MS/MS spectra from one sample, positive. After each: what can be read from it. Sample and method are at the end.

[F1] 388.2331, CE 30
ABUNDANT [25-100%] | 88.112 [C5H14N+], 169.086 [C9H13O3+]
LESS ABUNDANT [5-25%] | 61.081, 74.096 [C4H12N+], 129.979, 275.766
Annotation: Best ion formula, uncertain: C19H34NO7+. This scan alone may not settle the call. Estimated probability 0.86. The spectrum may be mixed. It comes off at 29.4 min.

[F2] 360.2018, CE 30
ABUNDANT [25-100%] | 74.096 [C4H12N+], 88.112 [C5H14N+], 99.044 [C5H7O2+], 101.060 [C5H9O2+], 102.128 [C6H16N+], 113.059 [C6H9O2+], 164.007
Annotation: Best ion formula, uncertain: C17H30NO7+. This scan alone may not settle the call. Estimated probability 0.83. The spectrum may be mixed. It comes off at 29.4 min.

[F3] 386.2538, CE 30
ABUNDANT [25-100%] | 76.971, 88.112 [C5H14N+], 236.278
LESS ABUNDANT [5-25%] | 265.220
Annotation: Best ion formula, uncertain: C20H36NO6+. This scan alone may not settle the call. Estimated probability 0.77. The spectrum may be mixed. It comes off at 29.4 min.

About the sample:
Organism: Caenorhabditis elegans
Acquired on: Thermo Orbitrap ID-X Tribrid
Medium: NGM plates with OP50, 51 mM NaCl
Genotype: osm-8(dr170) mutant
Time: day 1 adult
Material: whole worms (day 1 adults)
Method: positive mode lipidomics, C18
Run details: sample source: C.Elegans tissue
Title: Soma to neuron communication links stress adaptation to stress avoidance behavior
